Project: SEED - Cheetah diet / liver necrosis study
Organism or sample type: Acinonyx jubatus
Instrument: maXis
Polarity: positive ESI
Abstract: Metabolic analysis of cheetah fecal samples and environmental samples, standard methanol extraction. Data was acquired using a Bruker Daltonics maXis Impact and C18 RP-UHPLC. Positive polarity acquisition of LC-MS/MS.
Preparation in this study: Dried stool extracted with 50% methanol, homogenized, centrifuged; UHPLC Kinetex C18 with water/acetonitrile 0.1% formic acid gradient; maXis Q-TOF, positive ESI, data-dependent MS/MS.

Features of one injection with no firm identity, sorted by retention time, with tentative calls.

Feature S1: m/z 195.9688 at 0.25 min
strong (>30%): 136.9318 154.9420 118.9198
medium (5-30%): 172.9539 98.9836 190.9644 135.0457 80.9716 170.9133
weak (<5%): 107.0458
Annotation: Likely inorganic or metal-containing ion. Estimated probability 0.80.

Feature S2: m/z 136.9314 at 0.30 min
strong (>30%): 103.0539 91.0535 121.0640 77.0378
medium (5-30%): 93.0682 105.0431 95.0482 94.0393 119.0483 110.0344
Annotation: Unassigned.

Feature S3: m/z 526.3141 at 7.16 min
strong (>30%): 341.3057 [C21H41O3+] 184.0732 [C5H15NO4P+]
medium (5-30%): 342.3095 155.0089 173.0197 524.3694 104.1076 [C5H14NO+] 354.3003 [C21H40NO3+] 98.9832 [H4O4P+] 88.0396 [C3H6NO2+]
Annotation: A weak lead: LPS 18:0, C24H48NO9P, [M+H]+. Estimated probability 0.57.

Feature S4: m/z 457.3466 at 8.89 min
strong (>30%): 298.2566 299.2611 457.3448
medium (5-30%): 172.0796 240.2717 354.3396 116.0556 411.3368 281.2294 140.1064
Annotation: Formula candidates: C25H49N2O3S+ (score 0.11, explains 46%).

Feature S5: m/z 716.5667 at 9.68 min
strong (>30%): 264.2694 [C18H34N+] 252.2705
medium (5-30%): 518.4910 [C34H64NO2+] 265.2726 536.5042 [C34H66NO3+] 506.4917 [C33H64NO2+] 282.2793 [C18H36NO+] 537.5132 519.4992 520.5093 [C34H66NO2+]
Annotation: Likely the lipid HexCer 34:1;O3 (C40H77NO9, [M+H]+). Estimated probability 0.71.

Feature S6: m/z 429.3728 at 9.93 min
strong (>30%): 165.0913 [C10H13O2+]
medium (5-30%): 177.0922 429.3728 [C29H49O2+ precursor] 191.1068 [C12H15O2+] 149.0962 [C10H13O+] 205.1223 [C13H17O2+] 163.1122 [C11H15O+] 166.0944 219.1394 179.1049
Annotation: Likely formula C29H48O2 ([M+H]+, ion C29H49O2+). Estimated probability 0.72.
Structure candidates for C29H48O2 [M+H]+, most likely first: C=C(C)CCCC(C)CCCC(C)CCCC1(C)CCc2c(C)c(O)c(C)c(C)c2O1, p=0.30; C=C(C)C(CCC(C)CCCC(C)C)CCC1(C)CCc2c(C)c(O)c(C)c(C)c2O1, p=0.03; other, p=0.67

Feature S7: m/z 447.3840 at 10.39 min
strong (>30%): 165.0911 [C10H13O2+] 163.0762 [C10H11O2+] 135.0804 [C9H11O+]
medium (5-30%): 429.3719 [C29H49O2+ (loss of H2O)] 181.0866 [C10H13O3+] 166.0947 107.0843 139.0756 [C8H11O2+] 205.1223 [C13H17O2+] 177.0925
Annotation: Likely formula C29H50O3 ([M+H]+, ion C29H51O3+). Estimated probability 0.86.
Structure candidates for C29H50O3 [M+H]+, most likely first: Tocopherylquinone, CC1=C(C)C(=O)C(CCC(C)(O)CCCC(C)CCCC(C)CCCC(C)C)=C(C)C1=O, p=0.50; CC1=C(C)C(=O)C2(CCC(C)CCCC(C)CCCC(C)CCCC(C)C)OC2(C)C1=O, p=0.06; CC1=C(C)C2=C(CCC(C)(CCCC(C)CCCC(C)CCCC(C)C)O2)C(C)(O)C1=O, p=0.06; Cc1c(O)c(C)c2c(c1CO)OC(C)(CCCC(C)CCCC(C)CCCC(C)C)CC2, p=0.05; CC1=C(C)C(C)(O)C(=O)C2=C1OC(C)(CCCC(C)CCCC(C)CCCC(C)C)CC2, p=0.04; other, p=0.29
